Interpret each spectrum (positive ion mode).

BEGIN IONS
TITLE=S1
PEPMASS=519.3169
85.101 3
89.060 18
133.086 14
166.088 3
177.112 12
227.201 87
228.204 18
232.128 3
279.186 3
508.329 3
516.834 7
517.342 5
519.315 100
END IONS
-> Fragments with one fitting formula: 133.086 C6H13O3+, 89.060 C4H9O2+. tR 6.2 min.

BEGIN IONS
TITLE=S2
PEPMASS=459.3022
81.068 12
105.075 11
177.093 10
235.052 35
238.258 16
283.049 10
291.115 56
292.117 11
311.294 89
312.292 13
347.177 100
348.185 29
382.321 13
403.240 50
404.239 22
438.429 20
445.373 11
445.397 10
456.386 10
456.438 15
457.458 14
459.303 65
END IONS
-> The ion is C28H44O3P+. A better scan would help confirm this. tR 8.5 min.

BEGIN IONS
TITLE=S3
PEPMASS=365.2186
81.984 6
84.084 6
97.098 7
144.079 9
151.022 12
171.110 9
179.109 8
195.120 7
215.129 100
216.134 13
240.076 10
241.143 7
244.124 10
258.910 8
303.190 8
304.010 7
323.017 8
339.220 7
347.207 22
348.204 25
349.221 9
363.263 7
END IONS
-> Formula candidates: C18H29N4O4+, score 0.25. Mass differences fit H2O to 347.207. tR 3.6 min.

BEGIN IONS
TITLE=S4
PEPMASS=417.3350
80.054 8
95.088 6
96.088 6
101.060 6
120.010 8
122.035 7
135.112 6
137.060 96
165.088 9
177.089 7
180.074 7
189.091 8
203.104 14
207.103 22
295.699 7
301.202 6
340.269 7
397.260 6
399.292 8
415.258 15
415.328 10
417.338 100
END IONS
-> Fragments with one fitting formula: 122.035 C5H4N3O+, 101.060 C5H9O2+. tR 6.5 min.

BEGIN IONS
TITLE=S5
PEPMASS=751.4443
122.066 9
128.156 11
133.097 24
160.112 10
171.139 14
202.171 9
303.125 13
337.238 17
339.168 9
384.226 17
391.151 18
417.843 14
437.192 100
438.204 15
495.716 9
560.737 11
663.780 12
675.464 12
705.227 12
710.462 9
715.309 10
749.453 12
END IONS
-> Fragments with one fitting formula: 160.112 C11H14N+, 133.097 C5H13N2O2+. tR 5.2 min.

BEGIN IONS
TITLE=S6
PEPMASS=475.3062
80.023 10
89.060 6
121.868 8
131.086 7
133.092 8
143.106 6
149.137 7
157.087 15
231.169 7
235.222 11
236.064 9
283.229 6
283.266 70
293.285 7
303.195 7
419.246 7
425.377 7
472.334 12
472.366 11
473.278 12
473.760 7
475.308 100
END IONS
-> Tentative composition C28H43O6+. tR 7.7 min.

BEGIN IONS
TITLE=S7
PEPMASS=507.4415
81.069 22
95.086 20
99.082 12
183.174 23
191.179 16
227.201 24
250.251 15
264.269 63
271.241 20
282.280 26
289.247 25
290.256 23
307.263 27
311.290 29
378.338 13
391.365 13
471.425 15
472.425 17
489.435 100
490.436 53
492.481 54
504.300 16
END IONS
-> Tentative composition C32H59O4+. Some main peaks are unassigned, so the spectrum may be mixed. tR 9.3 min.

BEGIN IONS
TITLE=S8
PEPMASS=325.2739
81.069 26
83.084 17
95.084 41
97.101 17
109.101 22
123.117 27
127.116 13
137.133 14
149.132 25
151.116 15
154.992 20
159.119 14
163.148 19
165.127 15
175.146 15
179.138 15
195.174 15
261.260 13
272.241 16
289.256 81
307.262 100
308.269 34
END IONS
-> The ion is C20H37O3+. tR 6.1 min.

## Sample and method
Species: Homo sapiens
MS platform: maXis
Preparation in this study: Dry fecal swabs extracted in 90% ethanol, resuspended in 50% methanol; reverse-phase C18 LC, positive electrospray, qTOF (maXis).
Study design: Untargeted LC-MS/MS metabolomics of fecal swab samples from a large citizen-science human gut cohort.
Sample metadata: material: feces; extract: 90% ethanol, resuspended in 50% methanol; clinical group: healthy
Title: AmericanGut3K dataset
Tags: Fecal
Accession: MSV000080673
